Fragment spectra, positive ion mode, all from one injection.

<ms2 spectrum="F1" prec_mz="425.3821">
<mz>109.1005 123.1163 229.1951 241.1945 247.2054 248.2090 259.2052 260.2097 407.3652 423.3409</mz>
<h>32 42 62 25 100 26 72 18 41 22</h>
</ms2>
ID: The ion is C30H49O+. This scan alone may not settle the call. Estimated probability 0.98. It comes off at 631 s.
Annotated peaks: 109.1005: C8H13+; 123.1163: C9H15+; 229.1951: C17H25+ (C13H24O lost); 241.1945: C18H25+ (C12H24O lost); 247.2054: C17H27O+ (C13H22 lost); 259.2052: C18H27O+ (C12H22 lost); 407.3652: C30H47+ (H2O lost)

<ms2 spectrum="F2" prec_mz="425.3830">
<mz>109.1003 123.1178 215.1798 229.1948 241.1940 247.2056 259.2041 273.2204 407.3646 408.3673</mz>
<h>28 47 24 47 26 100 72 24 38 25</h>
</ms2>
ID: The ion is C30H49O+. This scan alone may not settle the call. Estimated probability 0.98. It comes off at 632 s.
Annotated peaks: 109.1003: C8H13+; 123.1178: C9H15+; 215.1798: C16H23+; 229.1948: C17H25+ (C13H24O lost); 241.1940: C18H25+ (C12H24O lost); 247.2056: C17H27O+ (C13H22 lost); 259.2041: C18H27O+ (C12H22 lost); 273.2204: C19H29O+ (C11H20 lost); 407.3646: C30H47+ (H2O lost)

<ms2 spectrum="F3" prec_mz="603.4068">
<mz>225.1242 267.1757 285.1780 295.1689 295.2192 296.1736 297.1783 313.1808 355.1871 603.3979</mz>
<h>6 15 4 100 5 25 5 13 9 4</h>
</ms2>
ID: Tentative composition C34H55N2O7+. This ion alone may not settle the call. Estimated probability 0.89. It comes off at 637 s.
Annotated peaks: 225.1242: C11H17N2O3+; 267.1757: C19H23O+; 313.1808: C20H25O3+; 603.3979: C34H55N2O7+ precursor

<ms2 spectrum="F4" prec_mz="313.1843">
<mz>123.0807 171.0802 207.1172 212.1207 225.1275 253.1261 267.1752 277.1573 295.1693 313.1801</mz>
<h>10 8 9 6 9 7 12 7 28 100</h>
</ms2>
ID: Tentative composition C20H25O3+. Estimated probability 0.74. It comes off at 640 s.
Annotated peaks: 123.0807: C8H11O+ (C12H14O2 lost); 171.0802: C12H11O+ (C8H14O2 lost); 207.1172: C16H15+ (C4H10O3 lost); 225.1275: C16H17O+ (C4H8O2 lost); 267.1752: C19H23O+ (CH2O2 lost); 277.1573: C20H21O+ (2 H2O lost); 313.1801: C20H25O3+ precursor

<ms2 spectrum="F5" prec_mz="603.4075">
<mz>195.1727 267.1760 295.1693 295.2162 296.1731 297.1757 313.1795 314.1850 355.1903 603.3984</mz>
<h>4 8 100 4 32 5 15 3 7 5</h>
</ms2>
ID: Tentative composition C34H55N2O7+. This ion alone may not settle the call. Estimated probability 0.76. It comes off at 641 s.
Annotated peaks: 267.1760: C19H23O+; 313.1795: C20H25O3+; 355.1903: C22H27O4+; 603.3984: C34H55N2O7+ precursor

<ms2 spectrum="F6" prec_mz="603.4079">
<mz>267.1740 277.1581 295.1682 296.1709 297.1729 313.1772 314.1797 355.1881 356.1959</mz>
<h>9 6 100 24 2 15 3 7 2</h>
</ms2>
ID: Tentative composition C34H55N2O7+. This ion alone may not settle the call. Estimated probability 0.81. It comes off at 643 s.
Annotated peaks: 267.1740: C19H23O+; 277.1581: C20H21O+

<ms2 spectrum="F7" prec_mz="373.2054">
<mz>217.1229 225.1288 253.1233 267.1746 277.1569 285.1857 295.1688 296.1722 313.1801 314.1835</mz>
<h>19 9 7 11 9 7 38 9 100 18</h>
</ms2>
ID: Tentative composition C22H29O5+. Estimated probability 0.80. It comes off at 643 s.
Annotated peaks: 217.1229: C14H17O2+ (C8H12O3 lost); 225.1288: C16H17O+ (C6H12O4 lost); 253.1233: C17H17O2+ (C5H12O3 lost); 267.1746: C19H23O+ (C3H6O4 lost); 277.1569: C20H21O+ (C2H8O4 lost); 285.1857: C19H25O2+ (C3H4O3 lost); 313.1801: C20H25O3+ (C2H4O2 lost)

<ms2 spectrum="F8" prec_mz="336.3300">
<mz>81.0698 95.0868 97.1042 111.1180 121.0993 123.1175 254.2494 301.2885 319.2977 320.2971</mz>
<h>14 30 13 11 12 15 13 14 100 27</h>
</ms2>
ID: Tentatively the lipid FA 22:2 amide (C22H41NO, [M+H]+). This scan alone may not settle the call. Estimated probability 0.60. It comes off at 646 s.
Annotated peaks: 81.0698: C6H9+; 95.0868: C7H11+; 111.1180: C8H15+; 121.0993: C9H13+; 123.1175: C9H15+; 254.2494: C16H32NO+ (C6H10 lost); 301.2885: C22H37+ (H2O + NH3 lost); 319.2977: C22H39O+ (NH3 lost); 320.2971: C21H38NO+ (CH4 lost)

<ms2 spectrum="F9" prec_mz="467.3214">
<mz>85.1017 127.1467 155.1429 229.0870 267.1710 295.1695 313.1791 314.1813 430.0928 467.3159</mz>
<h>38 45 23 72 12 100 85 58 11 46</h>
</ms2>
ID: Low-mass fragments fit 127.1467 C9H19+, 85.1017 C6H13+. No formula scored well. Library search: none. It comes off at 646 s.

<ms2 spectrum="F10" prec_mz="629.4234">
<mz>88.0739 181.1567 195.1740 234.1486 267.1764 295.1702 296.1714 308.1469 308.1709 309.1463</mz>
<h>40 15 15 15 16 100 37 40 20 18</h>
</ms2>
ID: Low-mass fragments fit 88.0739 C4H10NO+. No formula scored well. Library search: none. It comes off at 649 s.

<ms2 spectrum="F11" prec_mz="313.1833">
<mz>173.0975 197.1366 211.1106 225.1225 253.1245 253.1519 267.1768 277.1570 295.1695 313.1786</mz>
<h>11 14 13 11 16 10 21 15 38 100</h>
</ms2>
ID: Tentative composition C20H25O3+. This scan alone may not settle the call. Estimated probability 0.86. It comes off at 657 s.
Annotated peaks: 173.0975: C12H13O+ (C8H12O2 lost); 211.1106: C15H15O+ (C5H10O2 lost); 253.1245: C17H17O2+ (C3H8O lost); 267.1768: C19H23O+ (CH2O2 lost); 277.1570: C20H21O+ (2 H2O lost); 313.1786: C20H25O3+ precursor

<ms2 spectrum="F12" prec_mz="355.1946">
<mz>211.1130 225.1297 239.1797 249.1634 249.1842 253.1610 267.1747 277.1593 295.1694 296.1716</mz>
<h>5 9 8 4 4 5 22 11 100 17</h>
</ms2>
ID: C22H27O4+; most likely C22H26O4 as [M+H]+. No structure assigned. Estimated probability 0.71. It comes off at 658 s.
Annotated peaks: 211.1130: C15H15O+ (C7H12O3 lost); 239.1797: C18H23+ (C4H4O4 lost); 253.1610: C18H21O+ (C4H6O3 lost); 267.1747: C19H23O+ (C3H4O3 lost); 277.1593: C20H21O+ (C2H6O3 lost)

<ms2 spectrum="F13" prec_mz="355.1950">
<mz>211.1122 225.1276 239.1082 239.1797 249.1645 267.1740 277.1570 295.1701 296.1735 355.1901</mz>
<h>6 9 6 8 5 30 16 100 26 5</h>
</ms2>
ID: C22H27O4+; most likely C22H26O4 as [M+H]+. No structure assigned. Estimated probability 0.71. It comes off at 660 s.
Annotated peaks: 211.1122: C15H15O+ (C7H12O3 lost); 225.1276: C16H17O+ (C6H10O3 lost); 239.1082: C16H15O2+ (C6H12O2 lost); 239.1797: C18H23+ (C4H4O4 lost); 249.1645: C19H21+ (C3H6O4 lost); 267.1740: C19H23O+ (C3H4O3 lost); 277.1570: C20H21O+ (C2H6O3 lost); 355.1901: C22H27O4+ precursor

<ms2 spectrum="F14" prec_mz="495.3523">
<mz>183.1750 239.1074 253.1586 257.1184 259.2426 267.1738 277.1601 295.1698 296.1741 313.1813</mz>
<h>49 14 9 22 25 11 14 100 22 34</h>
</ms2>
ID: Tentative formulas, best first: C32H47O4+ 0.12. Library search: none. It comes off at 661 s.

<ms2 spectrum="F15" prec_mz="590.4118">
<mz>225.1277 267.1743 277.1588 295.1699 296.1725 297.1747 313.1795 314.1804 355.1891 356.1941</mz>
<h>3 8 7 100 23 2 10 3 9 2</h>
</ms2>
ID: Tentative formulas, best first: C31H61NO7P+ 0.10. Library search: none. It comes off at 666 s.

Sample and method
Source given for the study: eudicotyledons
Instrument: Maxis II q-TOF
Study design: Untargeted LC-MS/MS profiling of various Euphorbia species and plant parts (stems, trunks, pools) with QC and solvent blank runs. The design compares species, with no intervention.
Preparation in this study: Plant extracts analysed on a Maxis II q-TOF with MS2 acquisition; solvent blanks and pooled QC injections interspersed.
Material: stem
Study: Various plant parts
Repository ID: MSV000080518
